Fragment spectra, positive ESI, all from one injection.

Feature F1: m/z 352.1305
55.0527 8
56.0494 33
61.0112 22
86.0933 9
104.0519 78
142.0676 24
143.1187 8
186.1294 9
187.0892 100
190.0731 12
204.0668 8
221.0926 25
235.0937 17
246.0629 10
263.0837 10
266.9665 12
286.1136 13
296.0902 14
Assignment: Small ions: 143.1187 C7H15N2O+, 56.0494 C3H6N+. Formula: undetermined. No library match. Eluted at 115 s.

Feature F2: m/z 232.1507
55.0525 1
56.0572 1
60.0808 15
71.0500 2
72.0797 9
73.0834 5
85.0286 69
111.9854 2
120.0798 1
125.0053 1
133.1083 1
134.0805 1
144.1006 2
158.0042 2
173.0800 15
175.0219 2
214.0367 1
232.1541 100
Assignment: Small ions: 60.0808 C3H10N+. Formula: undetermined. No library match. Eluted at 117 s.

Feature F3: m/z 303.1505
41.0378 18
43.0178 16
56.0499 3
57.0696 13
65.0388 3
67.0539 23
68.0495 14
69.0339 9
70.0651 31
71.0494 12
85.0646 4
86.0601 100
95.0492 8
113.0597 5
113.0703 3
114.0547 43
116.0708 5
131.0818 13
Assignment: Small ions: 86.0601 C4H8NO+, 71.0494 C4H7O+, 70.0651 C4H8N+, 69.0339 C4H5O+, 68.0495 C4H6N+, 67.0539 C5H7+, 57.0696 C4H9+, 43.0178 C2H3O+, 41.0378 C3H5+. Formula: undetermined. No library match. Eluted at 120 s.

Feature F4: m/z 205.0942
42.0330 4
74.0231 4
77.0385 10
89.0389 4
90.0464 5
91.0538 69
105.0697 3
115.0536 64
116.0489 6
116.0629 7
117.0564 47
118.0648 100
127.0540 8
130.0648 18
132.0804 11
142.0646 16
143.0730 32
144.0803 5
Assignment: Small ions: 91.0538 C7H7+, 77.0385 C6H5+. Formula: undetermined. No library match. Eluted at 117 s.

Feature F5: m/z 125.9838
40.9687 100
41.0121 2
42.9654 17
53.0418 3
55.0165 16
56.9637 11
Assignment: Likely inorganic or metal-containing ion. Eluted at 115 s.

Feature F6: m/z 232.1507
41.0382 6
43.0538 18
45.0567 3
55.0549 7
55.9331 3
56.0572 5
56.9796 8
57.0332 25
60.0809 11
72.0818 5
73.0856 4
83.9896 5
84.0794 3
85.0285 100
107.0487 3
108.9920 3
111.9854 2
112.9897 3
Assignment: Small ions: 60.0809 C3H10N+. Formula: undetermined. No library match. Eluted at 117 s.

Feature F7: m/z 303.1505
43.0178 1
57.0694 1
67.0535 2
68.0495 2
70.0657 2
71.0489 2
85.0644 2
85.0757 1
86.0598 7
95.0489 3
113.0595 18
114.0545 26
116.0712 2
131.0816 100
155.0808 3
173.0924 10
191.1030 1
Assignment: Small ions: 86.0598 C4H8NO+. Formula: undetermined. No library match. Eluted at 119 s.

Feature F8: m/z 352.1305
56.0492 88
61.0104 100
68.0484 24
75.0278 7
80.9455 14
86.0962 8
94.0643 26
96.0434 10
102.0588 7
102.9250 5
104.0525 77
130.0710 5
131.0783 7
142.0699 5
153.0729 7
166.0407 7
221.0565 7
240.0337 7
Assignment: Small ions: 94.0643 C6H8N+, 86.0962 C5H12N+, 56.0492 C3H6N+. Formula: undetermined. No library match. Eluted at 115 s.

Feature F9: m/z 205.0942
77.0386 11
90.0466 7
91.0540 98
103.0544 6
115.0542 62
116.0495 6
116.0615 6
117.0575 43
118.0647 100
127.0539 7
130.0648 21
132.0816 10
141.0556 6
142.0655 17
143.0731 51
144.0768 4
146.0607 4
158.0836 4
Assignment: Small ions: 132.0816 C9H10N+, 91.0540 C7H7+, 77.0386 C6H5+. Formula: undetermined. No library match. Eluted at 121 s.

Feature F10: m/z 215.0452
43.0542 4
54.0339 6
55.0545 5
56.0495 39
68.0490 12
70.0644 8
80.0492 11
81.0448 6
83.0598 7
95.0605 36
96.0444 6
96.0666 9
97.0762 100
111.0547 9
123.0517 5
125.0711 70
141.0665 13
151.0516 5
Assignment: Formula: undetermined. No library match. Eluted at 116 s.

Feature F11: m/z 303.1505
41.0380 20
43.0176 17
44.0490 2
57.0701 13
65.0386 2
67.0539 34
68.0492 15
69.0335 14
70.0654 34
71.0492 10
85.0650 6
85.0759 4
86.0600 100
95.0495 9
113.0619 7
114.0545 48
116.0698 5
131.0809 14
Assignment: Small ions: 131.0809 C5H11N2O2+, 95.0495 C6H7O+, 86.0600 C4H8NO+, 70.0654 C4H8N+, 68.0492 C4H6N+, 67.0539 C5H7+, 57.0701 C4H9+, 43.0176 C2H3O+, 41.0380 C3H5+. Formula: undetermined. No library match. Eluted at 118 s.

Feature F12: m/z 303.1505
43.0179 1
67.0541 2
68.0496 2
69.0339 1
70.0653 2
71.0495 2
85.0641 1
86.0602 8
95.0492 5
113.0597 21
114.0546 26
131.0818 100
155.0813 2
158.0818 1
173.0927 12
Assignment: Small ions: 86.0602 C4H8NO+. Formula: undetermined. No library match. Eluted at 120 s.

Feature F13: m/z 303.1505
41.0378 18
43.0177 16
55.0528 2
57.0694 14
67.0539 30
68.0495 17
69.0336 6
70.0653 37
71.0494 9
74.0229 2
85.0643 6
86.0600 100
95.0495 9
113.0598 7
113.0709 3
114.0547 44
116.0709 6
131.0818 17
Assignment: Small ions: 116.0709 C5H10NO2+, 95.0495 C6H7O+, 86.0600 C4H8NO+, 71.0494 C4H7O+, 70.0653 C4H8N+, 68.0495 C4H6N+, 67.0539 C5H7+, 57.0694 C4H9+, 43.0177 C2H3O+, 41.0378 C3H5+. Formula: undetermined. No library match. Eluted at 119 s.

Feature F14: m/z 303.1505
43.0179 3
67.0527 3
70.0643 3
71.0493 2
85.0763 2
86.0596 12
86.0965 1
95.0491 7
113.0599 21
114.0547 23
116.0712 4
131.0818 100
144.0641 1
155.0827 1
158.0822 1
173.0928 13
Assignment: Small ions: 86.0596 C4H8NO+. Formula: undetermined. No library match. Eluted at 118 s.

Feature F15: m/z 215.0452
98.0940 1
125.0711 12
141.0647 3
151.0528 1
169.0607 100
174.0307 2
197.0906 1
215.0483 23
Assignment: Ion C8H11N2O3S+, likely [M+H]+ of C8H10N2O3S; structure open. Eluted at 116 s.
Possible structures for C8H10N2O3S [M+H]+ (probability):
- 0.09 4-(5-nitrothiophen-2-yl)morpholine, O=[N+]([O-])c1ccc(N2CCOCC2)s1
- 0.04 CC1CC([N+](=O)[O-])=C2SCCN2C1=O
- 0.87 other
Fragment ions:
- 215.0483: C8H11N2O3S+ (precursor)
- 169.0607: C7H9N2O3+ loss of CH2S
- 125.0711: C6H9N2O+ loss of C2H2O2S

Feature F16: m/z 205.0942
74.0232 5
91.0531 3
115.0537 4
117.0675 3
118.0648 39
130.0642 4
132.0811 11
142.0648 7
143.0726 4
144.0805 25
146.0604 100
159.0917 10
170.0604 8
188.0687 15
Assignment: Precursor loses NH3 to 188.0687. Small ions: 132.0811 C9H10N+, 74.0232 C2H4NO2+. Ranked ion formulas (unconfirmed): C9H14N2NaO2+ (68% of fragment height). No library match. Eluted at 121 s.

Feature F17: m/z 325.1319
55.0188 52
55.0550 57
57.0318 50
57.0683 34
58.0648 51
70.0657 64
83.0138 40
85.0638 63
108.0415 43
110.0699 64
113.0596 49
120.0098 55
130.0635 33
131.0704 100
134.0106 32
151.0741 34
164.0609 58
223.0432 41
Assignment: Small ions: 70.0657 C4H8N+, 58.0648 C3H8N+, 55.0550 C4H7+, 55.0188 C3H3O+. Formula: undetermined. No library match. Eluted at 121 s.

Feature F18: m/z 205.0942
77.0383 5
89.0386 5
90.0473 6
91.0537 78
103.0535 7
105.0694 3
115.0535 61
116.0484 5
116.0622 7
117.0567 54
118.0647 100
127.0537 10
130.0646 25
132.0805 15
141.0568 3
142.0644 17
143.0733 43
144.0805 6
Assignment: Small ions: 91.0537 C7H7+, 77.0383 C6H5+. Formula: undetermined. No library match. Eluted at 120 s.

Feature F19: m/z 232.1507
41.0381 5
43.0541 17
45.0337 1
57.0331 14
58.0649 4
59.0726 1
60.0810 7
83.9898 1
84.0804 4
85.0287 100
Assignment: Small ions: 60.0810 C3H10N+. Formula: undetermined. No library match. Eluted at 114 s.

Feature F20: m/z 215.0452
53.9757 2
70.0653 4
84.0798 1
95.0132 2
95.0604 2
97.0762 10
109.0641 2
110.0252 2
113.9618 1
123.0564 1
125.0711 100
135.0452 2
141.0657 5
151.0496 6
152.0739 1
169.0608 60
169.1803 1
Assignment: Formula: undetermined. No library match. Eluted at 117 s.

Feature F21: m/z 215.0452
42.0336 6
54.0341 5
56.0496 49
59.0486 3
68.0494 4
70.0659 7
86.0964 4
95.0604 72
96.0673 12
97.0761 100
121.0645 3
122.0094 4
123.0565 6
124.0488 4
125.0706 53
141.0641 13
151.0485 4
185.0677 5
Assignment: Formula: undetermined. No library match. Eluted at 118 s.

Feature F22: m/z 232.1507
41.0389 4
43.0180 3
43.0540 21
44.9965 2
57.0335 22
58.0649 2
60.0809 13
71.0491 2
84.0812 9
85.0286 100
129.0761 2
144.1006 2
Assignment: Small ions: 60.0809 C3H10N+. Formula: undetermined. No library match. Eluted at 112 s.

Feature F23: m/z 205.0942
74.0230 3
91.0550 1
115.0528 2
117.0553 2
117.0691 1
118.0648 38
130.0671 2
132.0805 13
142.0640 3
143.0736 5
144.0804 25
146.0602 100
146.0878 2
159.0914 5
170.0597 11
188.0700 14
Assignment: Formula: undetermined. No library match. Eluted at 117 s.

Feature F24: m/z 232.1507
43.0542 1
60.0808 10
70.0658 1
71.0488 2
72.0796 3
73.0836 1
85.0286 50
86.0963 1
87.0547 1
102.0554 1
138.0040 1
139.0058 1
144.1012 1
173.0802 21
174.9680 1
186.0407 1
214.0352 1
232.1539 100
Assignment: Small ions: 60.0808 C3H10N+. Formula: undetermined. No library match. Eluted at 116 s.

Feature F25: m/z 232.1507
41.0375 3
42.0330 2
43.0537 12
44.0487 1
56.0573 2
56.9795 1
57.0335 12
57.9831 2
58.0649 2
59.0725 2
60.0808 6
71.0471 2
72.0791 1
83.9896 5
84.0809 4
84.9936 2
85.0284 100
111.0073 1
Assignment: Small ions: 60.0808 C3H10N+. Formula: undetermined. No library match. Eluted at 116 s.

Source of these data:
Source: Penicillium atrosanguineum
Instrument: 6545 Q-TOF LC/MS
Preparation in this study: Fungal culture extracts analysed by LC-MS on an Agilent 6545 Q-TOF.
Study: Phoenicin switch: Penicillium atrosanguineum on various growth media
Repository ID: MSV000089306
